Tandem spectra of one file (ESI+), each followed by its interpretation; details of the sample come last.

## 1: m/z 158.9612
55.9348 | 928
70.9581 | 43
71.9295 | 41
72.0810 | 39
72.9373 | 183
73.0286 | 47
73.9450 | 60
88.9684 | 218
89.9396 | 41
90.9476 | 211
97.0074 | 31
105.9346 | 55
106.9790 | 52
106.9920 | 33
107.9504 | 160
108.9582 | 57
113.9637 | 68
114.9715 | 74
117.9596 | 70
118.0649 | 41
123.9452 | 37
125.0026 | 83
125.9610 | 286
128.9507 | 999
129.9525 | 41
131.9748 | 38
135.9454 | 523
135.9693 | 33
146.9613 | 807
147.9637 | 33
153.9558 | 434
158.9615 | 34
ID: Reads as inorganic or metal-containing ion. RT = 3.6 min

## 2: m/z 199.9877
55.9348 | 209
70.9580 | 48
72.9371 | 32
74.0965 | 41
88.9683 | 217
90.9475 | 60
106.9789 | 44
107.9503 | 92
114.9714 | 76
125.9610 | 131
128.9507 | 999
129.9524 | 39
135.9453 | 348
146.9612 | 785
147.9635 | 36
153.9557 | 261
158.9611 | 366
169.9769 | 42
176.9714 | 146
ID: Reads as inorganic or metal-containing ion. RT = 3.6 min

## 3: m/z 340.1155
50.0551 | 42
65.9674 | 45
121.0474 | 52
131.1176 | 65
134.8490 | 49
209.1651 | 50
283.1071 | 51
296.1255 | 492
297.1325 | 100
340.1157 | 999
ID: Likely formula C17H19NO5 ([M+Na]+, ion C17H19NNaO5+). This ion alone may not settle the call. RT = 3.5 min.
Peak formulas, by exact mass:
  296.1255 C16H19NNaO3+ (CO2 lost)
  340.1157 precursor

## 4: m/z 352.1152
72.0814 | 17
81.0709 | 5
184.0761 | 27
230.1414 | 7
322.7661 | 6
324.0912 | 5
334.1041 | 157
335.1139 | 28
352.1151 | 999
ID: Likely formula C18H19NO5 ([M+Na]+, ion C18H19NNaO5+). RT = 3.6 min.
Peak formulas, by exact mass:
  72.0814 C4H10N+
  184.0761 C12H10NO+
  334.1041 C18H17NNaO4+ (H2O lost)
  352.1151 precursor

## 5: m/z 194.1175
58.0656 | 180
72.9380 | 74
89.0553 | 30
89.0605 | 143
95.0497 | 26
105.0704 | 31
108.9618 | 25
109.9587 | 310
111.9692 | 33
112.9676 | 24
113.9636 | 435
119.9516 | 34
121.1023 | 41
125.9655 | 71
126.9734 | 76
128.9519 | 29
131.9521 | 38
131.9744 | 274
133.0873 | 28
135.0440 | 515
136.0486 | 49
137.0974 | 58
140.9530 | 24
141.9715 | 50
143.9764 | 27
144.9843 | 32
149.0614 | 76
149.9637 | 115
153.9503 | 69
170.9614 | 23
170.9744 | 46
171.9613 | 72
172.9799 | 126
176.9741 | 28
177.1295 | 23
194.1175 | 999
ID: Ion formula probably C11H16NO2+. RT = 3.4 min

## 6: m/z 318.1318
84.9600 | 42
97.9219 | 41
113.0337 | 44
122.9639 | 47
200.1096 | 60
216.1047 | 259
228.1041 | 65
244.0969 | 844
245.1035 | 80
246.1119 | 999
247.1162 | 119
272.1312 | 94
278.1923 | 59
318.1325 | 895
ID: Likely formula C17H19NO5 ([M+H]+, ion C17H20NO5+). This scan alone may not settle the call. RT = 3.7 min.
Peak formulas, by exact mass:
  228.1041 C14H14NO2+ (C3H6O3 lost)
  244.0969 C14H14NO3+ (C3H6O2 lost)
  246.1119 C14H16NO3+ (C3H4O2 lost)
  318.1325 precursor

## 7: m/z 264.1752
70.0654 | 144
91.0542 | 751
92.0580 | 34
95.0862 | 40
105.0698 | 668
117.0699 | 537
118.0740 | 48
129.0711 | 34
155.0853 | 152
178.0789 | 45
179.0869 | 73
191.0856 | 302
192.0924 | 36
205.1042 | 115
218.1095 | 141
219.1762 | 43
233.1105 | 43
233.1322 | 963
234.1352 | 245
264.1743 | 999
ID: [M+H]+ of C19H21N, probably Nortriptyline, CNCCC=C1c2ccccc2CCc2ccccc21. Likely class: Dibenzocycloheptenes. RT = 3.5 min.
Peak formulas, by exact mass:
  70.0654 C4H8N+
  91.0542 C7H7+ benzyl/tropylium
  95.0862 C7H11+
  105.0698 C8H9+
  117.0699 C9H9+
  155.0853 C12H11+
  179.0869 C14H11+ (C5H11N lost)
  191.0856 C15H11+ (C4H11N lost)
  233.1322 C18H17+ (CH5N lost)
  264.1743 precursor
Chance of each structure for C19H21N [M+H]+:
  0.74 Nortriptyline, CNCCC=C1c2ccccc2CCc2ccccc21
  0.26 not listed

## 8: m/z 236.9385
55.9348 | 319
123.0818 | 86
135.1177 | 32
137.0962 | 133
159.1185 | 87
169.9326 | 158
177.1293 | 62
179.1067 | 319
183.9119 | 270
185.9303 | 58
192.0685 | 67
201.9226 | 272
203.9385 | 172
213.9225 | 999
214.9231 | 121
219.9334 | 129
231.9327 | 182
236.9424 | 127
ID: Reads as inorganic or metal-containing ion. RT = 3.4 min

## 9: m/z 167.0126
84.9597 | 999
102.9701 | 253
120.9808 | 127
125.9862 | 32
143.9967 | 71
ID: Reads as inorganic or metal-containing ion. RT = 3.6 min

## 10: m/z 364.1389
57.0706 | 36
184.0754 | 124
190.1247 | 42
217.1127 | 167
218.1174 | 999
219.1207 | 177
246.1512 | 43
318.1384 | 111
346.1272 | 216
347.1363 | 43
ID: Likely formula C18H21NO7 ([M+H]+, ion C18H22NO7+). RT = 3.7 min.
Peak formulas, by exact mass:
  184.0754 C12H10NO+
  218.1174 C13H16NO2+
  246.1512 C15H20NO2+
  346.1272 C18H20NO6+ (H2O lost)

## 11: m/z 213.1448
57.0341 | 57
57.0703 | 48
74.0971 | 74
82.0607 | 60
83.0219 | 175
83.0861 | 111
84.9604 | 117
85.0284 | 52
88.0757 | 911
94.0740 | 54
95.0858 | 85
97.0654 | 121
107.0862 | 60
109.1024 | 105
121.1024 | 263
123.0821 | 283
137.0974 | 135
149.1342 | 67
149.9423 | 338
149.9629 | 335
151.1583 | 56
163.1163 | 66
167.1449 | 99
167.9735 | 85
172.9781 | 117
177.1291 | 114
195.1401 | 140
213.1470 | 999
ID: Ion formula probably C10H22NaO3+. This ion alone may not settle the call. Much of the strong signal is not assigned to this ion. RT = 3.4 min

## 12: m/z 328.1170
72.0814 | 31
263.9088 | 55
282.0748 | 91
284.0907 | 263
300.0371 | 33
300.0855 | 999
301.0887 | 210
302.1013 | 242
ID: Losses from the precursor: C2H4 to 300.0855. Candidate ion formulas, none certain: C18H18NO5+ (70% of fragment height). If right, neutral C18H17NO5, [M+H]+. Under C18H18NO5+: fragment formulas: 302.1013 C16H16NO5+, 300.0855 C16H14NO5+, 284.0907 C16H14NO4+, 282.0748 C16H12NO4+. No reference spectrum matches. RT = 3.7 min

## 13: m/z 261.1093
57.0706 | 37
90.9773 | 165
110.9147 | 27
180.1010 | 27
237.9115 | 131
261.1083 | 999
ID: Reads as inorganic or metal-containing ion. This scan alone may not settle the call. RT = 3.6 min

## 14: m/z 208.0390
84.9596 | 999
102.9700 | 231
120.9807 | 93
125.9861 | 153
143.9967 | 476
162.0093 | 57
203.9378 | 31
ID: Likely calcium adduct ion: CaC7H10N3O2+. RT = 3.7 min

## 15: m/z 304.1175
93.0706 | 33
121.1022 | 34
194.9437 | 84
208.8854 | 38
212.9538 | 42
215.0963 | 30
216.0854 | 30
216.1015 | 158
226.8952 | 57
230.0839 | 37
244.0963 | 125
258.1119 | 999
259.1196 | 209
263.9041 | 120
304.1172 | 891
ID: Likely formula C16H17NO5 ([M+H]+, ion C16H18NO5+). RT = 3.4 min.
Peak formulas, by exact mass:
  216.1015 C13H14NO2+ (C3H4O3 lost)
  244.0963 C14H14NO3+ (C2H4O2 lost)
  258.1119 C15H16NO3+ (CH2O2 lost)
  304.1172 precursor

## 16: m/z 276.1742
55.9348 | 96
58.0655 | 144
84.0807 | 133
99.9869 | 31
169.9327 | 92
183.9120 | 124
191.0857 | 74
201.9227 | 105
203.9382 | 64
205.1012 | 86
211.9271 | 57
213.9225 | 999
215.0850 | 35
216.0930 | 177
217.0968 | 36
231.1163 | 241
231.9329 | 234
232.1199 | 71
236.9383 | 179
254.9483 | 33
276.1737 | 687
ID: Ion formula probably C20H22N+. Much of the strong signal is not assigned to this ion. RT = 3.4 min

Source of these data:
Mass spectrometer: Q Exactive
Preparation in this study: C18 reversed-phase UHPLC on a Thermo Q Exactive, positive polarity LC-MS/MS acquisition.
Run type: standard
Method: C18 RP-UHPLC, positive mode, Q Exactive
Project: ONR HumanStudy
Tags: Sleep
